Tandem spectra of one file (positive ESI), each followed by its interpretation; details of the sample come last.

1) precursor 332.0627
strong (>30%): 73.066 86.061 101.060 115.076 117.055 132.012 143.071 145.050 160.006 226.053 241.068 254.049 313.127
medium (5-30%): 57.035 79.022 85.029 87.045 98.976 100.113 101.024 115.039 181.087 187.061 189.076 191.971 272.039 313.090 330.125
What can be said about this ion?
Low-mass fragments fit 117.055 C5H9O3+, 115.039 C5H7O3+, 101.060 C5H9O2+, 101.024 C4H5O3+, 100.113 C6H14N+, 87.045 C4H7O2+, 86.061 C4H8NO+, 85.029 C4H5O2+, 73.066 C4H9O+, 57.035 C3H5O+. No confident formula. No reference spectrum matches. Eluted at 2.9 min.

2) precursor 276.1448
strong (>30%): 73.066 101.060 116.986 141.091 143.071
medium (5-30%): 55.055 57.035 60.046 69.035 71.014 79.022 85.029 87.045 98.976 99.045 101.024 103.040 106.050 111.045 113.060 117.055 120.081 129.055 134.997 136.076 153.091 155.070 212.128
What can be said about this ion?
Neutral losses: CH2O2 + H2O to 212.128, C8H13NO5 to 73.066. Ranked ion formulas (unconfirmed): C12H22NO6+ 0.54. Under C12H22NO6+: main product ions: 212.128 C11H18NO3+, 155.070 C8H11O3+, 153.091 C9H13O2+, 141.091 C8H13O2+, 136.076 C8H10NO+, 129.055 C6H9O3+, 120.081 C8H10N+, 117.055 C5H9O3+, 113.060 C6H9O2+, 111.045 C6H7O2+, 106.050 C3H8NO3+, 103.040 C4H7O3+, 101.060 C5H9O2+, 101.024 C4H5O3+, 99.045 C5H7O2+, 87.045 C4H7O2+, 85.029 C4H5O2+, 73.066 C4H9O+, 71.014 C3H3O2+, 69.035 C4H5O+, 60.046 C2H6NO+, 57.035 C3H5O+, 55.055 C4H7+. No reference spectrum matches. Eluted at 2.9 min.

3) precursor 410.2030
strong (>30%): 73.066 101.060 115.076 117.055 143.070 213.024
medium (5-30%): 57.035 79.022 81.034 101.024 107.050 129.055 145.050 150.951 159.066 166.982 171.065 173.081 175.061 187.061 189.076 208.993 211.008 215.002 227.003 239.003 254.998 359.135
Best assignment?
Low-mass fragments fit 117.055 C5H9O3+, 107.050 C7H7O+, 101.024 C4H5O3+, 81.034 C5H5O+, 73.066 C4H9O+, 57.035 C3H5O+. No confident formula. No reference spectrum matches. Eluted at 2.9 min.

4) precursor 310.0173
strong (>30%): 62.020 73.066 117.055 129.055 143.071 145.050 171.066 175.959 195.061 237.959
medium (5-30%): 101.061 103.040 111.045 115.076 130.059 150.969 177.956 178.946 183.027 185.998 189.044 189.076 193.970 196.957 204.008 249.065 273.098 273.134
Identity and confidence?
Low-mass fragments fit 103.040 C4H7O3+, 101.061 C5H9O2+, 73.066 C4H9O+. No confident formula. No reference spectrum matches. Eluted at 2.8 min.

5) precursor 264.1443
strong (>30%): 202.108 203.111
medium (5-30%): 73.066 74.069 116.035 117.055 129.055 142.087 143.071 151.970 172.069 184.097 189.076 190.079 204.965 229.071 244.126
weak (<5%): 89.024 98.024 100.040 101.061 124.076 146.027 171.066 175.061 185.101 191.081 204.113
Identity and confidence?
Likely formula C11H21NO6 ([M+H]+, ion C11H22NO6+). Eluted at 2.8 min.
Peak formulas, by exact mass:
  202.108 C9H16NO4+ (loss of C2H6O2)
  189.076 C8H13O5+ (loss of C3H9NO)
  184.097 C9H14NO3+ (loss of C2H8O3)
  142.087 C7H12NO2+
  129.055 C6H9O3+
  117.055 C5H9O3+
  116.035 C4H6NO3+
  89.024 C3H5O3+
  73.066 C4H9O+

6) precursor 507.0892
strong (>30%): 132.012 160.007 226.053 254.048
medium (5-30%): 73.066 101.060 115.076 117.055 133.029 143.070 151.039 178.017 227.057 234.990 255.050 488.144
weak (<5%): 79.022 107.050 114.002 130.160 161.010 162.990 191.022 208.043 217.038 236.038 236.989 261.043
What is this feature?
The ion at 254.048 would be the monomer if this is a proton-bound dimer. Low-mass fragments fit 117.055 C5H9O3+, 73.066 C4H9O+. No confident formula. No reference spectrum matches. Eluted at 2.9 min.

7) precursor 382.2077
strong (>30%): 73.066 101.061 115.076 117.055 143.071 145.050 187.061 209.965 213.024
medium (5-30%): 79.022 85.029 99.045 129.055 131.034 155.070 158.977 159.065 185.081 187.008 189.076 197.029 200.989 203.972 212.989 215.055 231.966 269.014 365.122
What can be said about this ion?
Ranked ion formulas (unconfirmed): C16H32NO9+ 0.50. The first would be C16H28O9 as [M+NH4]+. Under C16H32NO9+: fragments: 213.024 C5H9O9+, 197.029 C5H9O8+, 189.076 C8H13O5+, 187.061 C8H11O5+, 187.008 C3H7O9+, 185.081 C9H13O4+, 159.065 C7H11O4+, 158.977 CH3O9+, 155.070 C8H11O3+, 145.050 C6H9O4+, 131.034 C5H7O4+, 129.055 C6H9O3+, 117.055 C5H9O3+, 115.076 C6H11O2+, 101.061 C5H9O2+, 99.045 C5H7O2+, 85.029 C4H5O2+, 73.066 C4H9O+. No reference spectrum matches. Eluted at 2.9 min.

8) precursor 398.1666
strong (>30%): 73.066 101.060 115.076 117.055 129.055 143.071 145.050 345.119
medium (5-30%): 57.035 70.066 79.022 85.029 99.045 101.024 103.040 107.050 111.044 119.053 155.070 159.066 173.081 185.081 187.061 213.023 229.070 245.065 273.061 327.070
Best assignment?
Ion formula probably C15H28NO11+. Eluted at 2.9 min.
Peak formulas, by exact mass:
  345.119 C15H21O9+ (loss of 2 H2O + NH3)
  187.061 C8H11O5+
  185.081 C9H13O4+
  173.081 C8H13O4+
  159.066 C7H11O4+
  155.070 C8H11O3+
  145.050 C6H9O4+
  129.055 C6H9O3+
  117.055 C5H9O3+
  115.076 C6H11O2+
  111.044 C6H7O2+
  107.050 C7H7O+
  103.040 C4H7O3+
  101.060 C5H9O2+
  101.024 C4H5O3+
  99.045 C5H7O2+
  85.029 C4H5O2+
  73.066 C4H9O+
  57.035 C3H5O+

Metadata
Organism or sample type: Fusarium fujikuroi
MS platform: Q Exactive
Study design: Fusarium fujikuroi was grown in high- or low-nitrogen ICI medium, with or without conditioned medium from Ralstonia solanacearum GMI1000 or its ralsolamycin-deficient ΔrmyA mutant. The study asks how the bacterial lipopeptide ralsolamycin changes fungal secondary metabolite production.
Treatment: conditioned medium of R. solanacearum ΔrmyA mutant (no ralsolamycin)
Medium: high-nitrogen ICI medium (60 mM NH4NO3)
Material: culture extract
Title: Fusarium
